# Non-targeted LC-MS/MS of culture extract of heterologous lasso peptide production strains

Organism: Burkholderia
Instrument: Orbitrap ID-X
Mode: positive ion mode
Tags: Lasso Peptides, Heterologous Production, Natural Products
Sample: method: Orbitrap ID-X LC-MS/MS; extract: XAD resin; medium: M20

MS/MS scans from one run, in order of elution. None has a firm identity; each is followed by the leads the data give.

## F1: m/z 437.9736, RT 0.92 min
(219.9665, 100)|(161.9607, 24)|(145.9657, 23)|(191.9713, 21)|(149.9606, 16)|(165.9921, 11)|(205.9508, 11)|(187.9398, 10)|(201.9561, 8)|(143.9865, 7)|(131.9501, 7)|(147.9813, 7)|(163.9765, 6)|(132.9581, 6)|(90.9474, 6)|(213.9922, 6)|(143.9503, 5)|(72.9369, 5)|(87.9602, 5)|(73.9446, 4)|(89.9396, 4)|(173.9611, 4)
Reads as inorganic or metal-containing ion. (p = 0.80)

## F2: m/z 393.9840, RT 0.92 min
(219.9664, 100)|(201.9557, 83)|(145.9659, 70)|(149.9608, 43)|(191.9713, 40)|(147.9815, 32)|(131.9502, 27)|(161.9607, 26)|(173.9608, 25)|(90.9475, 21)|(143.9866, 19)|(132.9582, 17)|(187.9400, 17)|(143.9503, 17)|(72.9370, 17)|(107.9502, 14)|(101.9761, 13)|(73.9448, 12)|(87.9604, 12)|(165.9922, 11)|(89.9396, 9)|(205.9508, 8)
Reads as inorganic or metal-containing ion. (p = 0.80)

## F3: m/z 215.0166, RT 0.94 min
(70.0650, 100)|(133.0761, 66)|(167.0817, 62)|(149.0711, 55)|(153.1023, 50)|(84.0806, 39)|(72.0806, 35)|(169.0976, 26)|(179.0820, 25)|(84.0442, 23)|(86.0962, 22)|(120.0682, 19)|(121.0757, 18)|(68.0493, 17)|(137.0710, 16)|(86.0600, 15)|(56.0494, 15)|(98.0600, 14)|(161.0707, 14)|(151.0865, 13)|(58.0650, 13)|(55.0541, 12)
Unknown.

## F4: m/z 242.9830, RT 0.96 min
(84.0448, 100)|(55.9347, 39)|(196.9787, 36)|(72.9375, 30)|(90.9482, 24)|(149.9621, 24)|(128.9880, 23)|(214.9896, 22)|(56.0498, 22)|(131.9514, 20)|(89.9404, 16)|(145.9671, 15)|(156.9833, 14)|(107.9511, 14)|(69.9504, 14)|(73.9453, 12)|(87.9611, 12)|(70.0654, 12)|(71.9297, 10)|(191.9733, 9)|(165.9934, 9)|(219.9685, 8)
Probably not a sample metabolite as such: iron adduct ion, FeC7H9NO5+. (p = 0.84)

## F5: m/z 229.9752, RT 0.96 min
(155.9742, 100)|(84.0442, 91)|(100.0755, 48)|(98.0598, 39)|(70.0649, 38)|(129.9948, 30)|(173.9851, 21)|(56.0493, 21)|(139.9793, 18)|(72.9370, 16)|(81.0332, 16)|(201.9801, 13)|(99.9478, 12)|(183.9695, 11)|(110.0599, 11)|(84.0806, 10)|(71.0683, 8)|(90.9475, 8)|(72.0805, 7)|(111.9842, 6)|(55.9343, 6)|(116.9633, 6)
Probably not a sample metabolite as such: iron adduct ion, FeC6H8NO5+. (p = 0.86)

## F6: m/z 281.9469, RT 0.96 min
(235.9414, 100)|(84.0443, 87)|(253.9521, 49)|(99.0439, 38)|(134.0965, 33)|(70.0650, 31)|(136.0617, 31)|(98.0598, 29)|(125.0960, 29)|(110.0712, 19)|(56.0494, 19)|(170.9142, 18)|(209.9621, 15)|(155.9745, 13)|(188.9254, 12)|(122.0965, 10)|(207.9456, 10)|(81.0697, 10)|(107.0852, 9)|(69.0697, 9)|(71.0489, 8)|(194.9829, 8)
Ion formula probably C7H8Cl3NNaO3+. (p = 0.60).
Peak formulas, by exact mass: 56.0494 C3H6N+ | 70.0650 C4H8N+ | 71.0489 C4H7O+ | 84.0443 C4H6NO+ (C3H2Cl3NaO2 lost) | 98.0598 C5H8NO+ (C2Cl3NaO2 lost) | 99.0439 C5H7O2+ (C2HCl3NNaO lost) | 170.9142 C2H3Cl3NaO+ (C5H5NO2 lost) | 207.9456 C5H6Cl3NNa+ (C2H2O3 lost) | 209.9621 C5H8Cl3NNa+ (C2O3 lost) | 235.9414 C6H6Cl3NNaO+ (CH2O2 lost) | 253.9521 C6H8Cl3NNaO2+ (CO lost)

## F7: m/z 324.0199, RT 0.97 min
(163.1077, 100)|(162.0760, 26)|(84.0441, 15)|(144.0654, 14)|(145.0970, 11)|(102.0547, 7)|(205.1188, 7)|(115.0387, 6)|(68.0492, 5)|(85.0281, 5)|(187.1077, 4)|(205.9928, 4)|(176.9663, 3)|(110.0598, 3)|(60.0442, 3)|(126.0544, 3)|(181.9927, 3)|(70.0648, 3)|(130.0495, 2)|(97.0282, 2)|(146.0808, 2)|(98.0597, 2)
By mass alone: 115.0387 C5H7O3+, 102.0547 C4H8NO2+, 84.0441 C4H6NO+, 68.0492 C4H6N+.

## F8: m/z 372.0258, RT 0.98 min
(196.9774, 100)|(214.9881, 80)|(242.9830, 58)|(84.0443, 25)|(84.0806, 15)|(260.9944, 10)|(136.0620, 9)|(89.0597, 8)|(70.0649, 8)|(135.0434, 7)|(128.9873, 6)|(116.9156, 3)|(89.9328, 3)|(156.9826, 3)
Reads as inorganic or metal-containing ion. (p = 0.80)

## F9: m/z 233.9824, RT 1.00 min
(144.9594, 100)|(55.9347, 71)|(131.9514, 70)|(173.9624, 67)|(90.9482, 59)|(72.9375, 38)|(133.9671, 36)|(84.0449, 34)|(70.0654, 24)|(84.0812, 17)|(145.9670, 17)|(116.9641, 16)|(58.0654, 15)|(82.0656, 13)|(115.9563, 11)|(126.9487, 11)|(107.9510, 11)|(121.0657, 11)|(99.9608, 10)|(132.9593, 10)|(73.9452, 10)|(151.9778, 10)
Reads as inorganic or metal-containing ion. (p = 0.65)

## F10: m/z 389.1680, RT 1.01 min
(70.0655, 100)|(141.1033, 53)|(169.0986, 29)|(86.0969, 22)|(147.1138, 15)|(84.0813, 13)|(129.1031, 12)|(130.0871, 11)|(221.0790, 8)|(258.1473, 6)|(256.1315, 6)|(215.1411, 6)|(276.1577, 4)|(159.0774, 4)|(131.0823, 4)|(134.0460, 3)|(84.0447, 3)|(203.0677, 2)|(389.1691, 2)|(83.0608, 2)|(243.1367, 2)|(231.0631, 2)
By mass alone: 86.0969 C5H12N+, 84.0813 C5H10N+, 70.0655 C4H8N+.

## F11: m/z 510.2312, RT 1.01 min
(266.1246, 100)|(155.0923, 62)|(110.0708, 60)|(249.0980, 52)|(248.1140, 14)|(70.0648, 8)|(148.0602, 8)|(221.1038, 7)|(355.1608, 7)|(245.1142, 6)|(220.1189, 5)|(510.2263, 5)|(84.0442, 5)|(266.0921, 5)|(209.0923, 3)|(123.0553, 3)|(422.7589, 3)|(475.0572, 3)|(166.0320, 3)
Ion formula probably C21H32N7O8+. (p = 0.81).
Peak formulas, by exact mass: 70.0648 C4H8N+ | 84.0442 C4H6NO+ | 110.0708 C5H8N3+ | 148.0602 C5H10NO4+ | 155.0923 C6H11N4O+ | 221.1038 C10H13N4O2+ | 248.1140 C11H14N5O2+ | 249.0980 C11H13N4O3+ | 266.0921 C15H12N3O2+ | 355.1608 C15H23N4O6+ (C6H9N3O2 lost) | 510.2263 C21H32N7O8+ precursor

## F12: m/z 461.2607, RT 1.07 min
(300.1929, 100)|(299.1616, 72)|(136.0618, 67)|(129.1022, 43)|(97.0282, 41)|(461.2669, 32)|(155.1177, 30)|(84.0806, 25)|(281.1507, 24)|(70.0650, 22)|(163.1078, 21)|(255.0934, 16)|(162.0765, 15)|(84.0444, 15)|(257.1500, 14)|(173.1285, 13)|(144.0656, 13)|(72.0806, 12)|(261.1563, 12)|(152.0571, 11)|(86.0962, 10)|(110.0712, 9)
Ion formula probably C20H37N4O8+. The call may need more than this one scan. (p = 0.53).
Peak formulas, by exact mass: 70.0650 C4H8N+ | 72.0806 C4H10N+ | 84.0444 C4H6NO+ | 84.0806 C5H10N+ | 86.0962 C5H12N+ | 97.0282 C5H5O2+ | 110.0712 C5H8N3+ | 129.1022 C6H13N2O+ | 144.0656 C6H10NO3+ | 152.0571 C7H8N2O2+• | 155.1177 C8H15N2O+ | 162.0765 C6H12NO4+ | 163.1078 C6H15N2O3+ | 173.1285 C8H17N2O2+ | 255.0934 C6H15N4O7+ | 257.1500 C12H21N2O4+ | 261.1563 C10H21N4O4+ | 281.1507 C14H21N2O4+ (C6H16N2O4 lost) | 299.1616 C17H21N3O2+•

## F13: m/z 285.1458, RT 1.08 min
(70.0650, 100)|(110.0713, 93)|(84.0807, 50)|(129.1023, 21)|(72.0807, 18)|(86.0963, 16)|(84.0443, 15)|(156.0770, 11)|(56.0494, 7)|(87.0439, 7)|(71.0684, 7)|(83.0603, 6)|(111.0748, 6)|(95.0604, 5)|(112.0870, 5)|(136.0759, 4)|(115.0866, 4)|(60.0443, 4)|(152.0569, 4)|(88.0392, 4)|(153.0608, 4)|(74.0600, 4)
By mass alone: 129.1023 C6H13N2O+, 110.0713 C5H8N3+, 87.0439 C4H7O2+, 86.0963 C5H12N+, 84.0807 C5H10N+, 84.0443 C4H6NO+, 83.0603 C4H7N2+, 72.0807 C4H10N+, 70.0650 C4H8N+, 56.0494 C3H6N+.

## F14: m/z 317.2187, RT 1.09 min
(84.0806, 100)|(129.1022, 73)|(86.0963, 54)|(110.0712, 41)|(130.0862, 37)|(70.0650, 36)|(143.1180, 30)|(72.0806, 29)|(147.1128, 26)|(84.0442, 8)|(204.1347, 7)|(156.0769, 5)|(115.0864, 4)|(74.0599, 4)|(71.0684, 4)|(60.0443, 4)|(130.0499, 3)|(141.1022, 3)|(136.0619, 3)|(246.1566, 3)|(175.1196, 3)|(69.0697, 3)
[M+H]+ of C14H28N4O4; a weak lead is isoleucylglycyllysine, CCC(C)C(N)C(=O)NCC(=O)NC(CCCCN)C(=O)O or something close to it. Likely class: Polypeptides. (p = 0.51).
Ranked candidates for C14H28N4O4 [M+H]+: 15% leucylglycyllysine, CC(C)CC(N)C(=O)NCC(=O)NC(CCCCN)C(=O)O | 6% isoleucylglycyllysine, CCC(C)C(N)C(=O)NCC(=O)NC(CCCCN)C(=O)O | 79% none of these
Peak formulas, by exact mass: 70.0650 C4H8N+ | 72.0806 C4H10N+ | 84.0442 C4H6NO+ | 84.0806 C5H10N+ | 86.0963 C5H12N+ | 110.0712 C5H8N3+ | 129.1022 C6H13N2O+ (C8H16N2O3 lost) | 130.0862 C6H12NO2+ (C8H17N3O2 lost) | 143.1180 C7H15N2O+ (C7H14N2O3 lost) | 147.1128 C6H15N2O2+ (C8H14N2O2 lost) | 156.0769 C6H10N3O2+ (C8H19NO2 lost) | 204.1347 C8H18N3O3+ (C6H11NO lost)

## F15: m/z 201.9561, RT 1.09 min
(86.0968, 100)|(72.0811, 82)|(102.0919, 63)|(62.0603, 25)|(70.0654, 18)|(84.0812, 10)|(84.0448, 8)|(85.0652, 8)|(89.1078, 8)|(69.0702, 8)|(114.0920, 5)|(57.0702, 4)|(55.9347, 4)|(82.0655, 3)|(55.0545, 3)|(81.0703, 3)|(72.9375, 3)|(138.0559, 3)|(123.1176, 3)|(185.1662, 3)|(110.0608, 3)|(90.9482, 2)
Reads as inorganic or metal-containing ion. A better scan would help confirm this. (p = 0.78)

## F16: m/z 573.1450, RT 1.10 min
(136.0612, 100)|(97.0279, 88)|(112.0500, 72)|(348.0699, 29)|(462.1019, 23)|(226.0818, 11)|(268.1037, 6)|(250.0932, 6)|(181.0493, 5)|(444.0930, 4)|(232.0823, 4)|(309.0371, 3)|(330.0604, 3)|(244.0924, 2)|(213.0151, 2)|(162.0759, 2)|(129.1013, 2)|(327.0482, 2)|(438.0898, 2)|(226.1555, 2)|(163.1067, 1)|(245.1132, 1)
[M+H]+ of C19H25N8O11P; a weak lead is Nc1ccn(C2OC(CO)C(O)C2OP(=O)(O)OCC2OC(n3cnc4c(N)ncnc43)C(O)C2O)c(=O)n1 or something close to it. Likely class: Pyrimidine nucleotides. (p = 0.53).
Ranked candidates for C19H25N8O11P [M+H]+: 30% Nc1ccn(C2OC(COP(=O)(O)OC3C(CO)OC(n4cnc5c(N)ncnc54)C3O)C(O)C2O)c(=O)n1 | 14% Nc1ccn(C2OC(CO)C(O)C2OP(=O)(O)OCC2OC(n3cnc4c(N)ncnc43)C(O)C2O)c(=O)n1 | 12% CpA, Nc1ccn(C2OC(CO)C(OP(=O)(O)OCC3OC(n4cnc5c(N)ncnc54)C(O)C3O)C2O)c(=O)n1 | 7% Nc1ccn(C2OC(COP(=O)(O)OC3C(O)C(CO)OC3n3cnc4c(N)ncnc43)C(O)C2O)c(=O)n1 | 37% none of these
Peak formulas, by exact mass: 97.0279 C5H5O2+ | 112.0500 C4H6N3O+

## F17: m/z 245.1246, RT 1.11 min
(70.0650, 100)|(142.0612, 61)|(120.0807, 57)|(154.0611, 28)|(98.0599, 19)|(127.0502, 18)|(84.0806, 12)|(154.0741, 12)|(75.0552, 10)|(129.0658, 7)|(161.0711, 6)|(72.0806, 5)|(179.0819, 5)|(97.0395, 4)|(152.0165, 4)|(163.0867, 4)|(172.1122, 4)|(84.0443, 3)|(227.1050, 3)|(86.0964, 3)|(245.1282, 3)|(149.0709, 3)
Ion formula probably C9H17N4O4+. Another ion of the same compound would help confirm this. (p = 0.87).
Peak formulas, by exact mass: 70.0650 C4H8N+ (C5H9N3O4 lost) | 72.0806 C4H10N+ (C5H7N3O4 lost) | 75.0552 C2H7N2O+ (C7H10N2O3 lost) | 84.0806 C5H10N+ (C4H7N3O4 lost) | 97.0395 C4H5N2O+ (C5H12N2O3 lost) | 98.0599 C5H8NO+ (C4H9N3O3 lost) | 120.0807 C8H10N+ (CH7N3O4 lost) | 127.0502 C5H7N2O2+ (C4H10N2O2 lost) | 129.0658 C5H9N2O2+ (C4H8N2O2 lost) | 142.0612 C5H8N3O2+ (C4H9NO2 lost) | 154.0611 C6H8N3O2+ (C3H9NO2 lost) | 154.0741 C7H10N2O2+•

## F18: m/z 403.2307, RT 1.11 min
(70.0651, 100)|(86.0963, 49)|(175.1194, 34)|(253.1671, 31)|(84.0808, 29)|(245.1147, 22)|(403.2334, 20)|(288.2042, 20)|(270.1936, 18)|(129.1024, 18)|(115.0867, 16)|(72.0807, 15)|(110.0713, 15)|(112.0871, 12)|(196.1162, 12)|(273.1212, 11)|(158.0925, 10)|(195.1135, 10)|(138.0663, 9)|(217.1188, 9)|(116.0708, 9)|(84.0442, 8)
[M+H]+ of C16H30N6O6; a weak lead is aspartylleucylarginine, CC(C)CC(NC(=O)C(N)CC(=O)O)C(=O)NC(CCCN=C(N)N)C(=O)O or something close to it. Likely class: Polypeptides. (p = 0.51).
Ranked candidates for C16H30N6O6 [M+H]+: 14% aspartylleucylarginine, CC(C)CC(NC(=O)C(N)CC(=O)O)C(=O)NC(CCCN=C(N)N)C(=O)O | 10% Asp-Ile-Arg, CCC(C)C(NC(=O)C(N)CC(=O)O)C(=O)NC(CCCN=C(N)N)C(=O)O | 76% none of these
Peak formulas, by exact mass: 70.0651 C4H8N+ | 72.0807 C4H10N+ | 84.0442 C4H6NO+ | 84.0808 C5H10N+ | 86.0963 C5H12N+ | 110.0713 C5H8N3+ | 112.0871 C5H10N3+ | 115.0867 C5H11N2O+ | 116.0708 C5H10NO2+ | 129.1024 C6H13N2O+ | 138.0663 C6H8N3O+ | 158.0925 C6H12N3O2+ | 175.1194 C6H15N4O2+ | 195.1135 C10H15N2O2+ | 245.1147 C13H15N3O2+• | 403.2334 C16H31N6O6+ precursor

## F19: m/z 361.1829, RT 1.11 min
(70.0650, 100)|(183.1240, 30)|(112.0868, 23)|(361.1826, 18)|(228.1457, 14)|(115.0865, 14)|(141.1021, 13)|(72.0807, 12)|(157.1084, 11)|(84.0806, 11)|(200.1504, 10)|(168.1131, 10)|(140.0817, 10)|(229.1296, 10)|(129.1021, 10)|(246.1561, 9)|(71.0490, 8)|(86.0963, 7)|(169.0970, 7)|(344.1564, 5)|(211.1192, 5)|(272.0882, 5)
[M+H]+ of C13H24N6O6; a weak lead is Arg-Ala-Asp, CC(NC(=O)C(N)CCCN=C(N)N)C(=O)NC(CC(=O)O)C(=O)O or something close to it. Likely class: Polypeptides. (p = 0.63).
Ranked candidates for C13H24N6O6 [M+H]+: 63% Arg-Ala-Asp, CC(NC(=O)C(N)CCCN=C(N)N)C(=O)NC(CC(=O)O)C(=O)O | 37% none of these
Peak formulas, by exact mass: 70.0650 C4H8N+ | 71.0490 C4H7O+ | 72.0807 C4H10N+ | 84.0806 C5H10N+ | 86.0963 C5H12N+ | 112.0868 C5H10N3+ | 115.0865 C5H11N2O+ | 129.1021 C6H13N2O+ | 140.0817 C6H10N3O+ | 141.1021 C7H13N2O+ | 157.1084 C6H13N4O+ | 168.1131 C8H14N3O+ (C5H11N3O5 lost) | 169.0970 C8H13N2O2+ (C5H12N4O4 lost) | 183.1240 C8H15N4O+ (C5H10N2O5 lost) | 200.1504 C8H18N5O+ (C5H7NO5 lost) | 211.1192 C9H15N4O2+ (C4H10N2O4 lost) | 228.1457 C9H18N5O2+ (C4H7NO4 lost) | 229.1296 C9H17N4O3+ (C4H8N2O3 lost) | 246.1561 C9H20N5O3+ (C4H5NO3 lost) | 272.0882 C10H14N3O6+ (C3H11N3 lost) | 344.1564 C13H22N5O6+ (NH3 lost) | 361.1826 C13H25N6O6+ precursor

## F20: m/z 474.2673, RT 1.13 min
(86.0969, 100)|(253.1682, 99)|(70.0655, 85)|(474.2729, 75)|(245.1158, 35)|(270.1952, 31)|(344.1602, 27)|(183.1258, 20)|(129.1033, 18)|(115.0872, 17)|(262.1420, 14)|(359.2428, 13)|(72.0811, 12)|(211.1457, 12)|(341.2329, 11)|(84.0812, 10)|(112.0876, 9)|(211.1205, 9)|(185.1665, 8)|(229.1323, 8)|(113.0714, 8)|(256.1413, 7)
By mass alone: 115.0872 C5H11N2O+, 113.0714 C5H9N2O+, 86.0969 C5H12N+, 84.0812 C5H10N+, 72.0811 C4H10N+, 70.0655 C4H8N+.

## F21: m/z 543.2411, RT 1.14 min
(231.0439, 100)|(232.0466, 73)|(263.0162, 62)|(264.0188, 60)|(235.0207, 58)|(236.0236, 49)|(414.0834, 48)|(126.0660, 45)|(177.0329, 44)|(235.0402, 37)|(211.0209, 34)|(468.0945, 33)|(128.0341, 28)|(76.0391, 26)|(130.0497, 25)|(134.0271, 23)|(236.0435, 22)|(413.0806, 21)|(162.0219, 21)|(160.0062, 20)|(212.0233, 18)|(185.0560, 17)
Ion C22H35N6O10+, likely [M+H]+ of C22H34N6O10; structure open. A better scan would help confirm this. (p = 0.71).
Peak formulas, by exact mass: 76.0391 C2H6NO2+ | 126.0660 C5H8N3O+ | 128.0341 C5H6NO3+ | 130.0497 C5H8NO3+ | 232.0466 C9H6N5O3+ | 235.0402 C3H11N2O10+ | 413.0806 C14H15N5O10+•

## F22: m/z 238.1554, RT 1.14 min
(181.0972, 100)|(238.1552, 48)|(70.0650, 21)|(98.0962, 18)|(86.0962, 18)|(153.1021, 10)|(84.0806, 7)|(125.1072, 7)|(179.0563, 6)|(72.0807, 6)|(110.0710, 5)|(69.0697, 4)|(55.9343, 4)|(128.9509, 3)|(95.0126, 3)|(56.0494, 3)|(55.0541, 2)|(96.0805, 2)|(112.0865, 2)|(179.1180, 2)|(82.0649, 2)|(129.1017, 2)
Ion formula probably C12H20N3O2+. (p = 0.84).
Peak formulas, by exact mass: 69.0697 C5H9+ (C7H11N3O2 lost) | 70.0650 C4H8N+ (C8H12N2O2 lost) | 72.0807 C4H10N+ (C8H10N2O2 lost) | 84.0806 C5H10N+ (C7H10N2O2 lost) | 86.0962 C5H12N+ (C7H8N2O2 lost) | 98.0962 C6H12N+ (C6H8N2O2 lost) | 110.0710 C5H8N3+ (C7H12O2 lost) | 125.1072 C7H13N2+ (C5H7NO2 lost) | 153.1021 C8H13N2O+ (C4H7NO lost) | 181.0972 C9H13N2O2+ (C3H7N lost) | 238.1552 C12H20N3O2+ precursor
